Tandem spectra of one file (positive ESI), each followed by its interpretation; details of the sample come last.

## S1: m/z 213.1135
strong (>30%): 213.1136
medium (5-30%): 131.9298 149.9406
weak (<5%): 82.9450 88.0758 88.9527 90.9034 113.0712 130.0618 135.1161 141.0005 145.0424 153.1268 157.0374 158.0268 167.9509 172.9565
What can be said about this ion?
Reads as inorganic or metal-containing ion. A better scan would help confirm this. Estimated probability 0.78. tR 538 s.

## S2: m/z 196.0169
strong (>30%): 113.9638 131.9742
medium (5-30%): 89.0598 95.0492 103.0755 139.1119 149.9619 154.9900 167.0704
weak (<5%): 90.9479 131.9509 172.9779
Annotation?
Reads as iron adduct ion (FeC6H10N3O+). Estimated probability 0.83. tR 525 s.

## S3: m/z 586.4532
strong (>30%): 89.0599 [C4H9O2+] 133.0858 [C6H13O3+]
medium (5-30%): 85.1013 [C6H13+] 177.1124 [C8H17O4+]
weak (<5%): 83.0858 90.9773 253.7897 543.5923 551.9145 565.9139
Identity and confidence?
Tentatively CCCCCCCCCCCOCCOCCOCCOCCOCCOCCOCCOCCOCCO or a related isomer (C29H60O10, [M+NH4]+). Class: Organooxygen compounds. Estimated probability 0.52. tR 538 s.
Structure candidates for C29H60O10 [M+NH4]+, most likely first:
- CCCCCCCCCCCOCCOCCOCCOCCOCCOCCOCCOCCOCCO: 0.40
- none of these: 0.60

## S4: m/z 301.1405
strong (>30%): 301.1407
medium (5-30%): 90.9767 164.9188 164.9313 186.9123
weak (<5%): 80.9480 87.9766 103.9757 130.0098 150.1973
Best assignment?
Ion formula probably C16H22NaO4+. A better scan would help confirm this. tR 539 s.

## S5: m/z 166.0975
strong (>30%): 84.9599 124.0870 [C6H10N3+ loss of C2H2O] 166.0976 [C8H12N3O+ (precursor)]
medium (5-30%): 83.0606 [C4H7N2+ loss of C4H5NO] 102.9703 107.0604 [C6H7N2+ loss of C2H5NO] 125.0711 [C6H9N2O+ loss of C2H3N] 125.0823 125.0906 142.9671 148.0869 [C8H10N3+ loss of H2O]
weak (<5%): 84.0447 120.9809 125.9864 143.9969
Identity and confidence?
Ion formula probably C8H12N3O+. Estimated probability 0.68. tR 533 s.
Structure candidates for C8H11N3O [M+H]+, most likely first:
- N-(4,6-dimethylpyrimidin-2-yl)acetamide, CC(=O)Nc1nc(C)cc(C)n1: 0.04
- 1-(4,6-dimethyl-1,3,5-triazin-2-yl)propan-2-one, CC(=O)Cc1nc(C)nc(C)n1: 0.03
- N-(2,6-dimethylpyrimidin-4-yl)acetamide, CC(=O)Nc1cc(C)nc(C)n1 (in silico): 0.03
- none of these: 0.90

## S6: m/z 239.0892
strong (>30%): 239.0892 [C10H16NaO5+ (precursor)]
medium (5-30%): 89.0598 [C4H9O2+] 90.9767 105.0334 [C7H5O+] 163.0755 [C10H11O2+ loss of H5NaO3] 197.9970
weak (<5%): 84.9596 103.0756 [C5H11O2+] 111.8435 118.9522 127.0208 133.0856 [C6H13O3+]
Identity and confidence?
Likely formula C10H16O5 ([M+Na]+, ion C10H16NaO5+). Another ion of the same compound would help confirm this. Estimated probability 0.75. tR 530 s.

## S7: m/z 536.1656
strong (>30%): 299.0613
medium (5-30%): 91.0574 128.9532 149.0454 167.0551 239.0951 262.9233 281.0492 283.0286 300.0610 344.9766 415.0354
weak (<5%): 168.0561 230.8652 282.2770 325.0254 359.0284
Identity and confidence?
Reads as siloxane background ion. Estimated probability 0.95. tR 533 s.

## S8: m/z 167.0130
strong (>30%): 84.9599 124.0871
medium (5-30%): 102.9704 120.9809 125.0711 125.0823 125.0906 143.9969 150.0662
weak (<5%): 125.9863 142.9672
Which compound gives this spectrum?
Reads as calcium adduct ion (CaC5H7N2O2+). Estimated probability 0.89. tR 529 s.

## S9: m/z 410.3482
strong (>30%): 89.0599 133.0858 239.1495 [C10H23O6+]
medium (5-30%): 80.9482 85.1015 [C6H13+] 90.9768 177.1132 393.3227 [C21H45O6+ loss of NH3]
weak (<5%): 90.0634 151.0966 216.9243 240.1515
Identity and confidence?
Tentatively 2-[2-[2-[2-(2-undecoxyethoxy)ethoxy]ethoxy]ethoxy]ethanol, CCCCCCCCCCCOCCOCCOCCOCCOCCO or a related isomer (C21H44O6, [M+NH4]+). Class: Organooxygen compounds. Estimated probability 0.52. tR 541 s.
Structure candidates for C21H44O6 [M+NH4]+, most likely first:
- 2-[2-[2-[2-(2-undecoxyethoxy)ethoxy]ethoxy]ethoxy]ethanol, CCCCCCCCCCCOCCOCCOCCOCCOCCO: 0.38
- CC(C)CCCCCCCCOCCOCCOCCOCCOCCO: 0.05
- none of these: 0.57

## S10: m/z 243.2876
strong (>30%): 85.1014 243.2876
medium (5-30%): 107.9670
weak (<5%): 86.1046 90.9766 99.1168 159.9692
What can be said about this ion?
The ion is C16H36N+. Class: Organonitrogen compounds. What was isolated is the M+1 isotope of that ion. Estimated probability 0.98. tR 537 s.

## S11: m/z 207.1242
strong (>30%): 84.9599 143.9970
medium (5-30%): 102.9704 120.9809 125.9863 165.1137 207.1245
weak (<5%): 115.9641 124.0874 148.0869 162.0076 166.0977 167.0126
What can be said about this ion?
Ion formula probably C10H15N4O+. This spectrum alone may not be enough to confirm it. Much of the strong signal is not assigned to this ion. tR 521 s.

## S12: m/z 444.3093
strong (>30%): 90.9767 91.0574 199.0729 [C6H16O5P+] 299.1611 [C12H28O6P+] 399.2514 [C18H40O7P+ loss of C2H7N]
medium (5-30%): 83.0855 [C6H11+] 101.0963 [C6H13O+] 151.0491 158.9641 162.9984 167.0553 300.1658 308.2186 359.0292 400.2536
What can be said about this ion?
Likely formula C20H43O7P ([M+NH4]+, ion C20H47NO7P+). Estimated probability 0.80. tR 535 s.
Structure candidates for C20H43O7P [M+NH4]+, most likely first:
- CCCCCCOCCOP(=O)(OCCOCCCC)OCCOCCCC (in silico): 0.10
- none of these: 0.90

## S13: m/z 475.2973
strong (>30%): 251.0469 [C12H12O4P+] 307.1085 [C16H20O4P+] 363.1721 [C20H28O4P+]
medium (5-30%): 90.9769 128.9531 135.0025 251.8757 252.0490 308.1135 364.1759 390.0520 419.2377
weak (<5%): 119.9479
Identity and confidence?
Likely formula C28H43O4P ([M+H]+, ion C28H44O4P+). Class: Organic phosphoric acids and derivatives. Estimated probability 0.89. tR 531 s.
Structure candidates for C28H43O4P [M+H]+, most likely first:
- bis(2,4-ditert-butylphenyl) hydrogen phosphate, CC(C)(C)c1ccc(OP(=O)(O)Oc2ccc(C(C)(C)C)cc2C(C)(C)C)c(C(C)(C)C)c1: 0.30
- bis(2,6-ditert-butylphenyl) hydrogen phosphate, CC(C)(C)c1cccc(C(C)(C)C)c1OP(=O)(O)Oc1c(C(C)(C)C)cccc1C(C)(C)C: 0.07
- CC(C)(C)CC(C)(C)c1ccc(OP(=O)(O)Oc2ccc(C(C)(C)CC(C)(C)C)cc2)cc1: 0.04
- bis(3,5-ditert-butylphenyl) hydrogen phosphate, CC(C)(C)c1cc(OP(=O)(O)Oc2cc(C(C)(C)C)cc(C(C)(C)C)c2)cc(C(C)(C)C)c1: 0.03
- none of these: 0.56

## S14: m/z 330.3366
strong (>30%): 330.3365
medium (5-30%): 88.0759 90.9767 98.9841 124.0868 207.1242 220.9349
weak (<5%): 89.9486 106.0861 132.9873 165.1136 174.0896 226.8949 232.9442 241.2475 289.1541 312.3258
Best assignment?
Ion formula probably C20H44NO2+. A better scan would help confirm this. tR 527 s.

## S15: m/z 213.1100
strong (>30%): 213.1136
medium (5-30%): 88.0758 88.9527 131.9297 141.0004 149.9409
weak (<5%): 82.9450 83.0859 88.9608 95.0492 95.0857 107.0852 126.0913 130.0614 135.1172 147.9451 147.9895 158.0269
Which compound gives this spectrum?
Reads as inorganic or metal-containing ion. A better scan would help confirm this. Estimated probability 0.78. tR 521 s.

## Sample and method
MS platform: Q Exactive
Run type: blank
Data set: ONR RatStudy
MassIVE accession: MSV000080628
